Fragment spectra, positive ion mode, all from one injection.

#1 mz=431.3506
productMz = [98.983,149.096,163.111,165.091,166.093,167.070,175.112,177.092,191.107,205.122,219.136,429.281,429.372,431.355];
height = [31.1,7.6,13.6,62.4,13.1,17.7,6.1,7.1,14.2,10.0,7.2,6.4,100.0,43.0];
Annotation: Best ion formula, uncertain: C28H47O3+. This scan alone may not settle the call. RT 9.2 min.

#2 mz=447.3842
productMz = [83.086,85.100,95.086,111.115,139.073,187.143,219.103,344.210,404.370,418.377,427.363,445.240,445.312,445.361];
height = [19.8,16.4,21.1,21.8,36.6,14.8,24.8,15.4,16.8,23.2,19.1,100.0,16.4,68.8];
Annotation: By mass alone: 95.086 C7H11+, 85.100 C6H13+, 83.086 C6H11+. RT 9.1 min.

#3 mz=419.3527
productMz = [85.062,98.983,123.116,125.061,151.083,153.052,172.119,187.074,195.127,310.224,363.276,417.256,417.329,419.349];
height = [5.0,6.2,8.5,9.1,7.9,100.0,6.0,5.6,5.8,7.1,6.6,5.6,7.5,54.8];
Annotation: Composition C27H47O3+; not identified further. This scan alone may not settle the call. Some main peaks are unassigned, so the spectrum may be mixed. RT 9.0 min.

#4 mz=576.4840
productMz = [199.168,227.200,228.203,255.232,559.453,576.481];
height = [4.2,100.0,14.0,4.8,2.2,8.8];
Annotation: Tentatively CCCCCCCCCCCC(=O)OCCOCCOCCOCCOC(=O)CCCCCCCCCCC or a related isomer (C32H62O7, [M+NH4]+). (p = 0.66). RT 9.2 min.
Chance of each structure for C32H62O7 [M+NH4]+: CCCCCCCCCCCC(=O)OCCOCCOCCOCCOC(=O)CCCCCCCCCCC (66%) | something else (34%)
Peaks: 199.168 = C12H23O2+ | 227.200 = C14H27O2+ | 576.481 = precursor

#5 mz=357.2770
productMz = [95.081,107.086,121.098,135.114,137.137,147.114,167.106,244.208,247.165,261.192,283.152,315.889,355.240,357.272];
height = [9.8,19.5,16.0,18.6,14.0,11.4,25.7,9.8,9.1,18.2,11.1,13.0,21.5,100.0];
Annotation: By mass alone: 107.086 C8H11+. RT 9.1 min.

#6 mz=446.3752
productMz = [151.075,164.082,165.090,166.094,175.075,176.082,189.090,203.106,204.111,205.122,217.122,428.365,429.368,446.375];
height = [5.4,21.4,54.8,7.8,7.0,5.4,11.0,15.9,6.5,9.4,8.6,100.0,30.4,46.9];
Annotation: Tentative formulas, best first: C25H53NO3P+ (80% of fragment height). RT 9.2 min.

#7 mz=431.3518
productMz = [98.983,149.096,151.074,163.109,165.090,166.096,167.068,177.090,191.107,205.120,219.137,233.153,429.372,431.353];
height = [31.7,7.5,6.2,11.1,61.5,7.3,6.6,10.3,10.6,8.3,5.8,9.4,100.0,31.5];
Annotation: Best ion formula, uncertain: C28H47O3+. This scan alone may not settle the call. RT 9.2 min.

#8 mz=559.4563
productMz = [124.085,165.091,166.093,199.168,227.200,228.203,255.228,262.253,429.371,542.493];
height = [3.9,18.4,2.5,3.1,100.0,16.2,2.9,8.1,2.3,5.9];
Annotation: C32H63O7+; most likely C32H62O7 as [M+H]+. No structure assigned. This scan alone may not settle the call. (p = 0.84). RT 9.2 min.
Chance of each structure: CCCCCCCCCCCC(=O)OCCOCCOCCOCCOC(=O)CCCCCCCCCCC as [M+H]+ (38%) | CCCCCCCCCCCC(=O)OCCOCCOCCOCCOCCOCCOCCCCCCCC as [M+H-H2O]+ (10%) | something else (52%)
Peaks: 165.091 = C10H13O2+ | 227.200 = C14H27O2+

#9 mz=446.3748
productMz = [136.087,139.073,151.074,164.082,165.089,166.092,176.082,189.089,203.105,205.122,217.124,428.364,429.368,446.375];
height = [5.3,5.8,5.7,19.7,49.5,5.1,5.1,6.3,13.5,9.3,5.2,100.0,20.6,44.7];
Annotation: Losses from the precursor: H2O to 428.364. Tentative formulas, best first: C25H53NO3P+ (86% of fragment height). RT 9.2 min.

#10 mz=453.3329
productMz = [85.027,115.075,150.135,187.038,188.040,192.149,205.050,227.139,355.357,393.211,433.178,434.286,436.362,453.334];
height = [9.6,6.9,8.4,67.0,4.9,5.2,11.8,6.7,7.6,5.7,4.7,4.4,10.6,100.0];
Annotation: Best ion formula, uncertain: C30H45O3+. This scan alone may not settle the call. (p = 0.87). RT 9.2 min.
Peaks: 85.027 = C4H5O2+ | 115.075 = C6H11O2+ | 187.038 = C11H7O3+ | 453.334 = precursor

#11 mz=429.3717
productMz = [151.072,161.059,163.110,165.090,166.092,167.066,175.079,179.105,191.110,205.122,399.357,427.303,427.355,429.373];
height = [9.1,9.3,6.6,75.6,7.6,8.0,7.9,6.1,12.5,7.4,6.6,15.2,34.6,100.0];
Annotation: Composition C29H49O2+; not identified further. RT 9.1 min.

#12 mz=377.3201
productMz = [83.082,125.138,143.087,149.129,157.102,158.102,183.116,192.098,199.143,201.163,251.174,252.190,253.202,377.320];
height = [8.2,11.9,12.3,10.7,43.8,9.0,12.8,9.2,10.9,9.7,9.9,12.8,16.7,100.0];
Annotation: Best ion formula, uncertain: C28H41+. RT 9.2 min.

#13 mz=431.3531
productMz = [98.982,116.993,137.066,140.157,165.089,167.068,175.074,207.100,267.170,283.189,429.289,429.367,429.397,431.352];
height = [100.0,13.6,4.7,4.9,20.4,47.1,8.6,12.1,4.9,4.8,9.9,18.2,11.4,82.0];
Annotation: Best ion formula, uncertain: C28H47O3+. This scan alone may not settle the call. RT 9.0 min.

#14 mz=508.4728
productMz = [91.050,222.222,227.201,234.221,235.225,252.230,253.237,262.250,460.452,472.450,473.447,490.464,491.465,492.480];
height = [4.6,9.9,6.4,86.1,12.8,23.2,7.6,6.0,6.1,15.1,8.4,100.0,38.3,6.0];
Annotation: Composition C32H62NO3+; not identified further. This scan alone may not settle the call. (p = 0.96). RT 9.0 min.
Peaks: 234.221 = C16H28N+ | 252.230 = C16H30NO+ | 262.250 = C18H32N+ | 472.450 = C32H58NO+ (2 H2O lost)

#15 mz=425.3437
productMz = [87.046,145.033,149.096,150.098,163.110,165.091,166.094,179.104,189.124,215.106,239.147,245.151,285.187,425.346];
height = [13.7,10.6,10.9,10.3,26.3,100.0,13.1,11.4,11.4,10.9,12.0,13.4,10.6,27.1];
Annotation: C29H45O2+; most likely C29H44O2 as [M+H]+. No structure assigned. Class: Prenol lipids. This scan alone may not settle the call. (p = 0.80). RT 9.0 min.
Chance of each structure for C29H44O2 [M+H]+: alpha-Tocotrienol, CC(C)=CCCC(C)=CCCC(C)=CCCC1(C)CCc2c(C)c(O)c(C)c(C)c2O1 (34%) | C=C(C)CCCC(C)=CCCC(C)=CCCC1(C)CCc2c(C)c(O)c(C)c(C)c2O1 (5%) | CCc1c(O)cc(C)c2c1CCC(C)(CCC=C(C)CCC=C(C)CCC=C(C)C)O2 (3%) | CC(C)=CCCC(C)=CCCC(C)=CCCC(C)=CCc1c(C)c(O)c(C)c(C)c1O (3%) | something else (55%)
Peaks: 163.110 = C11H15O+ | 165.091 = C10H13O2+ | 179.104 = C11H15O2+ | 215.106 = C14H15O2+ | 245.151 = C16H21O2+ (C13H24 lost)

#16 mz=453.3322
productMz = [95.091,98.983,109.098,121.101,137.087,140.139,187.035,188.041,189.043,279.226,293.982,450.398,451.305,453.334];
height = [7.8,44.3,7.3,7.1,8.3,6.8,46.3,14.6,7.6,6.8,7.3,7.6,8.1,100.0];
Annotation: Best ion formula, uncertain: C30H45O3+. This scan alone may not settle the call. RT 9.1 min.

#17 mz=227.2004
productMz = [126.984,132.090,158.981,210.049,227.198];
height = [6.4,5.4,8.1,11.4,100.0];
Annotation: Best ion formula, uncertain: C14H27O2+. RT 9.1 min.

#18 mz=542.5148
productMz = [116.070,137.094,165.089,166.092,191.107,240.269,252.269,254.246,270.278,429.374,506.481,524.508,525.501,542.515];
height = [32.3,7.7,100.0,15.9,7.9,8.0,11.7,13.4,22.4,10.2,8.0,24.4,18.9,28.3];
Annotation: Best ion formula, uncertain: C33H68NO4+. (p = 0.82). RT 9.1 min.
Peaks: 116.070 = C5H10NO2+ | 137.094 = C9H13O+ | 165.089 = C10H13O2+ | 252.269 = C17H34N+ | 254.246 = C16H32NO+ | 270.278 = C17H36NO+ | 542.515 = precursor

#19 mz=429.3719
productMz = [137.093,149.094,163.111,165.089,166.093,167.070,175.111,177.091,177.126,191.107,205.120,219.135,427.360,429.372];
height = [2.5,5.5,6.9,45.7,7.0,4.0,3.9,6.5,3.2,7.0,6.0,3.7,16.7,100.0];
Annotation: Best ion formula, uncertain: C29H49O2+. Class: Prenol lipids. (p = 0.77). RT 9.1 min.
Chance of each structure for C29H48O2 [M+H]+: Cc1c(C)c2c(c(C)c1O)C=CC(C)(CCCC(C)CCCC(C)CCCC(C)C)O2 (30%) | C=C(C)C(CCC(C)CCCC(C)C)CCC1(C)CCc2c(C)c(O)c(C)c(C)c2O1 (4%) | something else (66%)
Peaks: 149.094 = C10H13O+ | 163.111 = C11H15O+ | 165.089 = C10H13O2+ | 175.111 = C12H15O+ | 177.091 = C11H13O2+ | 177.126 = C12H17O+ | 191.107 = C12H15O2+ | 205.120 = C13H17O2+ | 429.372 = precursor

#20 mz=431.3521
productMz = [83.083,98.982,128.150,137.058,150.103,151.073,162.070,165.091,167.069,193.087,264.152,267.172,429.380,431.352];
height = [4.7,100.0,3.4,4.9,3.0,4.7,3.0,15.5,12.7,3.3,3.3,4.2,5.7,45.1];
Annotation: Best ion formula, uncertain: C28H47O3+. This scan alone may not settle the call. Some main peaks are unassigned, so the spectrum may be mixed. RT 9.0 min.

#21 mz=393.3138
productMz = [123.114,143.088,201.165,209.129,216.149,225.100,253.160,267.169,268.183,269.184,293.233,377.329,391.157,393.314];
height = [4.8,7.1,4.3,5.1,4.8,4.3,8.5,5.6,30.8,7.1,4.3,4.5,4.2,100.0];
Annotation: Best ion formula, uncertain: C28H41O+. This scan alone may not settle the call. RT 9.0 min.

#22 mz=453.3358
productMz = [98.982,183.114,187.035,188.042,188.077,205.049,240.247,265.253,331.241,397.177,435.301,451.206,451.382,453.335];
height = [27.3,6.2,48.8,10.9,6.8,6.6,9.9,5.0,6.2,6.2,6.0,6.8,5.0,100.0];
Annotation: Best ion formula, uncertain: C30H45O3+. RT 9.2 min.

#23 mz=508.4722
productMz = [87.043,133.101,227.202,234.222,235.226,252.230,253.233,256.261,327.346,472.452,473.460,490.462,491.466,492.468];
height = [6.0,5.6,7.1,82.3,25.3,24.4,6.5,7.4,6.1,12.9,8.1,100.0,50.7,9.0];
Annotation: Composition C32H62NO3+; not identified further. This scan alone may not settle the call. RT 9.1 min.

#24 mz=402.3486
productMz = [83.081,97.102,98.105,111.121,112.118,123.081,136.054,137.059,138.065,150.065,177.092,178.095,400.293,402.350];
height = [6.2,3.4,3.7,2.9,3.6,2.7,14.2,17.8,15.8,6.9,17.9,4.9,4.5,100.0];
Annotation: By mass alone: 97.102 C7H13+. RT 9.1 min.

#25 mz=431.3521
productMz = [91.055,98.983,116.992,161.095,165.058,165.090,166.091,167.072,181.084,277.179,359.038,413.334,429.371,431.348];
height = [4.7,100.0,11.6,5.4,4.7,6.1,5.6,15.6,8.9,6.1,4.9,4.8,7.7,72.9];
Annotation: Best ion formula, uncertain: C28H47O3+. This scan alone may not settle the call. Some main peaks are unassigned, so the spectrum may be mixed. RT 9.0 min.

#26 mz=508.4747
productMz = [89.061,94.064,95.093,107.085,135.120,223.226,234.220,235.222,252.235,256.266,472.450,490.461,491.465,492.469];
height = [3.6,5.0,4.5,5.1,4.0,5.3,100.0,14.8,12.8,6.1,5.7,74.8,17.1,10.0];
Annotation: A weak lead: Cer 32:2;O2, C32H61NO3, [M+H]+. (p = 0.57). RT 9.0 min.
Peaks: 94.064 = C6H8N+ | 107.085 = C8H11+ | 234.220 = C16H28N+ | 472.450 = C32H58NO+ (2 H2O lost) | 490.461 = C32H60NO2+ (H2O lost)

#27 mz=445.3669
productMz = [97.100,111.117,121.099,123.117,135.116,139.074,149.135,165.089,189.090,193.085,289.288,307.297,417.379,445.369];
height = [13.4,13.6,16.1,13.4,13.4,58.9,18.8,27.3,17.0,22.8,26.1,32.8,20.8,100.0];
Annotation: Tentative formulas, best first: C29H49O3+ (60% of fragment height). Assuming C29H49O3+: peaks explained: 307.297 C21H39O+, 289.288 C21H37+, 193.085 C11H13O3+, 189.090 C12H13O2+, 165.089 C10H13O2+, 139.074 C8H11O2+, 135.116 C10H15+, 111.117 C8H15+, 97.100 C7H13+. RT 9.0 min.

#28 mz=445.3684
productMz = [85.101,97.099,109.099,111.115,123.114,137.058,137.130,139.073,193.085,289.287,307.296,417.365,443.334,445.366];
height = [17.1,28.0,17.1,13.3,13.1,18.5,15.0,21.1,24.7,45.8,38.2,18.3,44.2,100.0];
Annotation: Best ion formula, uncertain: C29H49O3+. RT 9.0 min.

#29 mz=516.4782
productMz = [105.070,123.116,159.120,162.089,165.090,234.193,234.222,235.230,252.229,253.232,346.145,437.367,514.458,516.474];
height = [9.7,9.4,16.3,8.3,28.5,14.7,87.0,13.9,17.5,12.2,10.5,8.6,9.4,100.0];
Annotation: Composition C34H62NO2+; not identified further. RT 9.1 min.

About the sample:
Organism: Homo sapiens
Acquired on: maXis impact HD
Material: stool (fecal swab)
Method: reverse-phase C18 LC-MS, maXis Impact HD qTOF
Extract: 90% ethanol-water
Project: American Gut Phase 1 - Metabolomics
